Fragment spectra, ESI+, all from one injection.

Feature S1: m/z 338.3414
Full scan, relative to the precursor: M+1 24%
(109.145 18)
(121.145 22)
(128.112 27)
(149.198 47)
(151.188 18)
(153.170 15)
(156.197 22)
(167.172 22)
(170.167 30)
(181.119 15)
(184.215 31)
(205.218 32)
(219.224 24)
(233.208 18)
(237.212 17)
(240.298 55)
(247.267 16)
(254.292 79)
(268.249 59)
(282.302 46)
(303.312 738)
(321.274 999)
Tentative composition C22H44NO+. This scan alone may not settle the call. Much of the strong signal is not assigned to this ion. Observed at 41.8 min. Energy setting: 35.

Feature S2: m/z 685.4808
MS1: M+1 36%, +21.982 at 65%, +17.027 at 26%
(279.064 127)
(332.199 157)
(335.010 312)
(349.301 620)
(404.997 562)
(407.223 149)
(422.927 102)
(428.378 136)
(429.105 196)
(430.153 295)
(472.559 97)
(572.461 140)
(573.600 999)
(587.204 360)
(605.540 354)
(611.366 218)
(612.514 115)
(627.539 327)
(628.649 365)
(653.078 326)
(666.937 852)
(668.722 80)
Tentative composition C38H70O8P+. This scan alone may not settle the call. Much of the strong signal is not assigned to this ion. Observed at 41.8 min. Energy setting: 35.

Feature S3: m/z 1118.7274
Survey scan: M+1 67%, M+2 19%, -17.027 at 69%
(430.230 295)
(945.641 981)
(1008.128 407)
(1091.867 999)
Tentative composition C60H96N9O11+. Another ion of the same compound would help confirm this. Much of the strong signal is not assigned to this ion. Observed at 41.7 min. Energy setting: 35.

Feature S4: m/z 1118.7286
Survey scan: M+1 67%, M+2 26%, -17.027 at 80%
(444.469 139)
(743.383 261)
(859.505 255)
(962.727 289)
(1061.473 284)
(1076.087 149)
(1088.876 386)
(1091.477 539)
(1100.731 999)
Tentative composition C60H96N9O11+. Another ion of the same compound would help confirm this. Observed at 41.8 min. Energy setting: 35.

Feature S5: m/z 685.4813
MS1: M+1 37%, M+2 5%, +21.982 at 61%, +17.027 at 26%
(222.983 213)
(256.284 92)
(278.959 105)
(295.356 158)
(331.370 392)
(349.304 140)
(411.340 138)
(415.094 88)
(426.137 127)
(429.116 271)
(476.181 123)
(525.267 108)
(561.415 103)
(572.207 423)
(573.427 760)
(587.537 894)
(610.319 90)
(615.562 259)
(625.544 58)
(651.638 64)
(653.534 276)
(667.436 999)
Tentative composition C38H70O8P+. This scan alone may not settle the call. Much of the strong signal is not assigned to this ion. Observed at 41.7 min. Energy setting: 35.

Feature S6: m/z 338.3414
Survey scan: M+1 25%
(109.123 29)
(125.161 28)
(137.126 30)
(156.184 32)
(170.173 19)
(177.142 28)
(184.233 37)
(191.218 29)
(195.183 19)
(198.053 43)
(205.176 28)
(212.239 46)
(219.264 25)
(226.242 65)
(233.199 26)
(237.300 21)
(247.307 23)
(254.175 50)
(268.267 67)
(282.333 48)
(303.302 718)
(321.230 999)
Tentative composition C22H44NO+. This scan alone may not settle the call. Much of the strong signal is not assigned to this ion. Observed at 41.8 min. Energy setting: 35.

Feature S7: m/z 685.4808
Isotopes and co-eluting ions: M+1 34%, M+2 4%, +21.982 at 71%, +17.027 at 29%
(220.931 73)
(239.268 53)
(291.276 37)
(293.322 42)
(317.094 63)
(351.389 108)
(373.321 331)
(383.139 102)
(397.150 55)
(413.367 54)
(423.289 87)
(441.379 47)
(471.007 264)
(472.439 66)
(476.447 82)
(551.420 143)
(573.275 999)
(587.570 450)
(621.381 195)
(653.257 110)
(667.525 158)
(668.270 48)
Tentative composition C38H70O8P+. This scan alone may not settle the call. Much of the strong signal is not assigned to this ion. Observed at 41.8 min. Energy setting: 35.

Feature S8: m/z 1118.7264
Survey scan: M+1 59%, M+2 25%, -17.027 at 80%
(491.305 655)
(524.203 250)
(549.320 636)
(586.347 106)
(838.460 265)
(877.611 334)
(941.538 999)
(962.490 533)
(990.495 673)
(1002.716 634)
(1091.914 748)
Tentative composition C60H96N9O11+. Another ion of the same compound would help confirm this. Much of the strong signal is not assigned to this ion. Observed at 41.8 min. Energy setting: 35.

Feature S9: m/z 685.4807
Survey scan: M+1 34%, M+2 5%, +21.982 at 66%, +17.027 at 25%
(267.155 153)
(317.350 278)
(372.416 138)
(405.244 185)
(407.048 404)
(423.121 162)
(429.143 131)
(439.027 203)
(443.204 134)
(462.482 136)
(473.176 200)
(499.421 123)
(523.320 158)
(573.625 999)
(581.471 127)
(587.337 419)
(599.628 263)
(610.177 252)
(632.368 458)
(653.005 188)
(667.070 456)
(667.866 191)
Tentative composition C38H70O8P+. This scan alone may not settle the call. Much of the strong signal is not assigned to this ion. Observed at 41.9 min. Energy setting: 35.

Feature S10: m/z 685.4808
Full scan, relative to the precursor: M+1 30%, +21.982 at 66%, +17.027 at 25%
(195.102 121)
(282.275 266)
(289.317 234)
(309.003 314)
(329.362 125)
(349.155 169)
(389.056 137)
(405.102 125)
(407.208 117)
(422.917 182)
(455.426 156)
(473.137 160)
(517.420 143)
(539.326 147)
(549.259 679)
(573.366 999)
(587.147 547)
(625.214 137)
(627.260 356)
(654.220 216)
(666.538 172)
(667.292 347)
Tentative composition C38H70O8P+. This scan alone may not settle the call. Much of the strong signal is not assigned to this ion. Observed at 41.9 min. Energy setting: 35.

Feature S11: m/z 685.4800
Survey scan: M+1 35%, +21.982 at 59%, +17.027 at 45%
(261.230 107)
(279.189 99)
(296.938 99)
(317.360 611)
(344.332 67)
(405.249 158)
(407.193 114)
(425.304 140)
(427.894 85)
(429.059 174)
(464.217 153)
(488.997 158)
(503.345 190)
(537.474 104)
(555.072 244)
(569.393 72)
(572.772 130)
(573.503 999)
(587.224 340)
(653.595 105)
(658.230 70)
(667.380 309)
Tentative composition C38H70O8P+. This scan alone may not settle the call. Much of the strong signal is not assigned to this ion. Observed at 41.9 min. Energy setting: 35.

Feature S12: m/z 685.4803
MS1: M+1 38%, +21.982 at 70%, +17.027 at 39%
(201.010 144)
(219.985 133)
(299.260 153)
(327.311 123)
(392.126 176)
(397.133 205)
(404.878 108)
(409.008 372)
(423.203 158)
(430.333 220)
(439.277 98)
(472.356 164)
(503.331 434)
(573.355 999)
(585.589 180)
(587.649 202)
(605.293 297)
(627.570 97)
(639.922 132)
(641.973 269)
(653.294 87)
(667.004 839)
Tentative composition C38H70O8P+. This scan alone may not settle the call. Much of the strong signal is not assigned to this ion. Observed at 41.8 min. Energy setting: 35.

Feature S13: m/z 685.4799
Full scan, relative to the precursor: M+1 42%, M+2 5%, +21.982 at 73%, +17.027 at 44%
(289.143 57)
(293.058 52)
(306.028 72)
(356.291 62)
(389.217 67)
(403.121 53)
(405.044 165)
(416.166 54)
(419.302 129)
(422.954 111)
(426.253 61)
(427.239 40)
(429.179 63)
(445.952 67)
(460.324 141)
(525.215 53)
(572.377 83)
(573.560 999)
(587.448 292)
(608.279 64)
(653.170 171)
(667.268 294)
Tentative composition C38H70O8P+. This scan alone may not settle the call. Much of the strong signal is not assigned to this ion. Observed at 41.7 min. Energy setting: 35.

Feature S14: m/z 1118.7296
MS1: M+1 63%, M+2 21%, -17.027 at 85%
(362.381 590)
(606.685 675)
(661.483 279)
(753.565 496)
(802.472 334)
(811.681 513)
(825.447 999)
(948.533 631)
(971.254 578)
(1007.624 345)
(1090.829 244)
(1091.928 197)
Tentative composition C60H96N9O11+. Another ion of the same compound would help confirm this. Confidence 0.72. Observed at 41.7 min. Energy setting: 35.
Peak formulas, by exact mass: 362.381 C25H48N+

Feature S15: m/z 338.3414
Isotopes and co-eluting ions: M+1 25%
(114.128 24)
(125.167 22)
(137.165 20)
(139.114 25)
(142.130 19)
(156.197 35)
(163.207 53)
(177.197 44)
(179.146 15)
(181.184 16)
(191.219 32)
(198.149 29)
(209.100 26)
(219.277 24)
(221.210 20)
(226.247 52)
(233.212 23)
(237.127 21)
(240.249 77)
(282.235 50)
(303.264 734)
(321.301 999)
Tentative composition C22H44NO+. This scan alone may not settle the call. Observed at 41.8 min. Energy setting: 35.

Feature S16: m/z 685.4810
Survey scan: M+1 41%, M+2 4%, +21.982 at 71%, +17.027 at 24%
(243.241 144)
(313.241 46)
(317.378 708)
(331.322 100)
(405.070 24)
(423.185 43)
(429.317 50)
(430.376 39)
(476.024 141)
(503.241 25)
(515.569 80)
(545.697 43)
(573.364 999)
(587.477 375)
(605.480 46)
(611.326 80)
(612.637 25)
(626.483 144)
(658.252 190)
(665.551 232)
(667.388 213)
Tentative composition C38H70O8P+. This scan alone may not settle the call. Much of the strong signal is not assigned to this ion. Observed at 41.7 min. Energy setting: 35.

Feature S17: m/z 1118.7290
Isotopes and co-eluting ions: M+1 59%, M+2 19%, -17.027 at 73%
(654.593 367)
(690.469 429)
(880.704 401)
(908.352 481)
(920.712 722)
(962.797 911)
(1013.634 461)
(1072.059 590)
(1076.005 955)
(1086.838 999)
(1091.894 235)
Tentative composition C60H96N9O11+. Another ion of the same compound would help confirm this. Much of the strong signal is not assigned to this ion. Observed at 41.8 min. Energy setting: 35.

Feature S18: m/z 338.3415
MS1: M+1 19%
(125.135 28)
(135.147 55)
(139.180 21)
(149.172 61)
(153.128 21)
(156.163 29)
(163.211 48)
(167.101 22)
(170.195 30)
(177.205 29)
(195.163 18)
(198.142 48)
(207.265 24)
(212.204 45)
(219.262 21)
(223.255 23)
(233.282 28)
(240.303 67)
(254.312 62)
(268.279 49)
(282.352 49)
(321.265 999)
Tentative composition C22H44NO+. This scan alone may not settle the call. Much of the strong signal is not assigned to this ion. Observed at 41.9 min. Energy setting: 35.

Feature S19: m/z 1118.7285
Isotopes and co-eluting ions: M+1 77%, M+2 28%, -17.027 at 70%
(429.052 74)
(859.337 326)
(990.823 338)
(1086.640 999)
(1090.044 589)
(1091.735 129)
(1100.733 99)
Tentative composition C60H96N9O11+. Another ion of the same compound would help confirm this. Much of the strong signal is not assigned to this ion. Observed at 41.6 min. Energy setting: 35.

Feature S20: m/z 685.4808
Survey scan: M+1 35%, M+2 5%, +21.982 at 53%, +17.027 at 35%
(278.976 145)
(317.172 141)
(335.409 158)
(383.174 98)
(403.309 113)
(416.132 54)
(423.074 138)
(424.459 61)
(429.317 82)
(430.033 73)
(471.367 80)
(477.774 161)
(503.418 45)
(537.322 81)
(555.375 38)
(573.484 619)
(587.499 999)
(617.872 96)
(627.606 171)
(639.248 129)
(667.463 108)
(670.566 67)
Tentative composition C38H70O8P+. Confidence 0.53. Observed at 41.7 min. Energy setting: 35.
Peak formulas, by exact mass: 587.499 C38H67O4+; 503.418 C29H60O4P+

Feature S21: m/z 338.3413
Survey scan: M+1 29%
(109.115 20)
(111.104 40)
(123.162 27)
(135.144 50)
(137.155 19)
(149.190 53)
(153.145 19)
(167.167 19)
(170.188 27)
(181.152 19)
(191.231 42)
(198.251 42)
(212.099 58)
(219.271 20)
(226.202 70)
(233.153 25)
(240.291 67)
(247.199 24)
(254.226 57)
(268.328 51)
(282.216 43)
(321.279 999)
Tentative composition C22H44NO+. This scan alone may not settle the call. Much of the strong signal is not assigned to this ion. Observed at 41.7 min. Energy setting: 35.

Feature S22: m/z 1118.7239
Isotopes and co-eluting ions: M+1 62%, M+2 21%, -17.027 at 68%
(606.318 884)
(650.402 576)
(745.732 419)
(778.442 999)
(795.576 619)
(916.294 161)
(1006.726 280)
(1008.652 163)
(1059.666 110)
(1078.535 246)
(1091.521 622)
Tentative composition C60H96N9O11+. Another ion of the same compound would help confirm this. Confidence 0.72. Observed at 41.7 min. Energy setting: 35.
Peak formulas, by exact mass: 1059.666 C59H91N6O11+

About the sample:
Source given for the study: Brassica oleracea var. capitata
Mass spectrometer: LTQ-FT (Thermo Fisher Scientific)
Run details: tissue: leaf; organism: Brassica oleracea var. capitata; cultivar: Kinkei201gou
Study: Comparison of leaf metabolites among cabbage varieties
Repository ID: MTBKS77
